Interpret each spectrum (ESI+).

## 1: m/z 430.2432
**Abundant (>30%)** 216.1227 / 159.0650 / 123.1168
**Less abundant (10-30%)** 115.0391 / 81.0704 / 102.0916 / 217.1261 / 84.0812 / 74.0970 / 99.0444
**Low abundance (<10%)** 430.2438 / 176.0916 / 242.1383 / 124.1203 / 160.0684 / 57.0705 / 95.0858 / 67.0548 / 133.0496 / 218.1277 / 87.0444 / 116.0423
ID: [M+H]+ of C21H35NO8, probably COC(=O)CCC(=O)OCCN1C(C)(C)CC(OC(=O)CCC(=O)OC)CC1(C)C. Confidence 0.78. Eluted at 3.1 min.
Ranked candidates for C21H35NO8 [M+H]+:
  COC(=O)CCC(=O)OCCN1C(C)(C)CC(OC(=O)CCC(=O)OC)CC1(C)C (0.78)
  not listed (0.22)
Fragment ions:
  74.0970 C4H12N+
  81.0704 C6H9+
  84.0812 C5H10N+ tetrahydropyridinium (piperidine type)
  99.0444 C5H7O2+
  102.0916 C5H12NO+
  115.0391 C5H7O3+ (piece *C(=O)CCC(=O)OC)
  123.1168 C9H15+
  159.0650 C7H11O4+ (piece *CCOC(=O)CCC(=O)OC)
  176.0916 C7H14NO4+
  216.1227 C10H18NO4+
  242.1383 C12H20NO4+
  430.2438 C21H36NO8+ (precursor)

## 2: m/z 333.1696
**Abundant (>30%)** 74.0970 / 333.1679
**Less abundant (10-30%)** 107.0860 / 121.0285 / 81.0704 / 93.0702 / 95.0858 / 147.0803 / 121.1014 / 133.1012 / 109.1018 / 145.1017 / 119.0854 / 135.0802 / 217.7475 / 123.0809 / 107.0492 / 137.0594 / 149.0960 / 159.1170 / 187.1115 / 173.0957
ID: Likely formula C19H24O5 ([M+H]+, ion C19H25O5+). Confidence 0.77. Eluted at 3.2 min.
Fragment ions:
  81.0704 C6H9+
  93.0702 C7H9+
  95.0858 C7H11+
  107.0492 C7H7O+
  107.0860 C8H11+
  109.1018 C8H13+
  119.0854 C9H11+
  121.0285 C7H5O2+
  123.0809 C8H11O+
  135.0802 C9H11O+
  137.0594 C8H9O2+
  173.0957 C12H13O+
  187.1115 C13H15O+
  333.1679 C19H25O5+ (precursor)

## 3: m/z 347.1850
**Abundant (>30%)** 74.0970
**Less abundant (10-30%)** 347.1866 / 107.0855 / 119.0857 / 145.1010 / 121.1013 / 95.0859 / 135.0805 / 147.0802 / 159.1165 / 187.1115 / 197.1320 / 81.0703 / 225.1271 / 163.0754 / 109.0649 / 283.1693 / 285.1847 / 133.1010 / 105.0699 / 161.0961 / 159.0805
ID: The ion is C20H27O5+. Confidence 1.00. Eluted at 3.2 min.
Fragment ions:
  81.0703 C6H9+
  95.0859 C7H11+
  105.0699 C8H9+
  107.0855 C8H11+
  109.0649 C7H9O+
  119.0857 C9H11+
  135.0805 C9H11O+
  159.0805 C11H11O+
  161.0961 C11H13O+
  163.0754 C10H11O2+
  187.1115 C13H15O+
  197.1320 C15H17+
  225.1271 C16H17O+
  283.1693 C19H23O2+ loss of CH2O2 + H2O
  285.1847 C19H25O2+ loss of CH2O3
  347.1866 C20H27O5+ (precursor)

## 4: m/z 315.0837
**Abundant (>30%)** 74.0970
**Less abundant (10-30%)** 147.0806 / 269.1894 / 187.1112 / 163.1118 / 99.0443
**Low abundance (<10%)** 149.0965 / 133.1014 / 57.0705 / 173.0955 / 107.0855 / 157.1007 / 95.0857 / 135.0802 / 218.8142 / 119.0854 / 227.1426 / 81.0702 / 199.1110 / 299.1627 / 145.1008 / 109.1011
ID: Tentative composition C12H20KO7+. Another ion of the same compound would help confirm this. Some main peaks are unassigned, so the spectrum may be mixed. Eluted at 3.1 min.

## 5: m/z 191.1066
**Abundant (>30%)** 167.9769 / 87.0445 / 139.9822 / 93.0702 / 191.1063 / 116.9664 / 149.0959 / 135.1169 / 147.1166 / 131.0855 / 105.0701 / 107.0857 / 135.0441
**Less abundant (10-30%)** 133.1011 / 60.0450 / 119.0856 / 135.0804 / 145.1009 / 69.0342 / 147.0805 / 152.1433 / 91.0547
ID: Tentative composition C12H15O2+. Confidence 0.79. Eluted at 3.1 min.
Fragment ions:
  69.0342 C4H5O+
  87.0445 C4H7O2+
  91.0547 C7H7+
  93.0702 C7H9+ loss of C5H6O2
  105.0701 C8H9+ loss of C4H6O2
  107.0857 C8H11+ loss of C4H4O2
  119.0856 C9H11+ loss of C3H4O2
  135.0441 C8H7O2+ loss of C4H8
  135.0804 C9H11O+ loss of C3H4O
  191.1063 C12H15O2+ (precursor)

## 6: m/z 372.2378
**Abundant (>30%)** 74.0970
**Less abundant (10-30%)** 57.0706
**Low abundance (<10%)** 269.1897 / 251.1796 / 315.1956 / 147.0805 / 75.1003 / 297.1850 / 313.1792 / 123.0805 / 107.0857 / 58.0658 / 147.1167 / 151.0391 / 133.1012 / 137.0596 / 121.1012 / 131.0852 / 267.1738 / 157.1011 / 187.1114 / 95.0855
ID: Tentative composition C19H34NO6+. This scan alone may not settle the call. Confidence 0.71. Eluted at 3.2 min.
Fragment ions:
  57.0706 C4H9+
  74.0970 C4H12N+

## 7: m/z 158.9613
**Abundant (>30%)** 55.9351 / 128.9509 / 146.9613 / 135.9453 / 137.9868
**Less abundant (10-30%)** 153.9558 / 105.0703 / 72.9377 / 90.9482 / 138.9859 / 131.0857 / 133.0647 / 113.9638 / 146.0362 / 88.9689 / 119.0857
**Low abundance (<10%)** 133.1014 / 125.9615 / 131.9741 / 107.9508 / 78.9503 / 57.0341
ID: Reads as inorganic or metal-containing ion. Confidence 0.80. Eluted at 3.2 min.

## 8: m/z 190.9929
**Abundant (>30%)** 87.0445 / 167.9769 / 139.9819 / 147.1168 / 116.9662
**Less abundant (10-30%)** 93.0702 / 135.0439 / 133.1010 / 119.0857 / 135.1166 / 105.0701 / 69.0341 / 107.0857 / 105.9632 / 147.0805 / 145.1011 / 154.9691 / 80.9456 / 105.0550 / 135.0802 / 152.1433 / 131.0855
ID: Reads as inorganic or metal-containing ion. This scan alone may not settle the call. Confidence 0.78. Eluted at 3.0 min.

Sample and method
Source given for the study: environmental samples
Acquired on: Q Exactive HF
Preparation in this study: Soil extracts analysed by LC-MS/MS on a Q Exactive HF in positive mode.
Setting: forest
Method: positive mode LC-MS/MS, Q Exactive HF
Material: forest soil
Title: Tuebingen Forest Soil Meta-Metabolome
Accession: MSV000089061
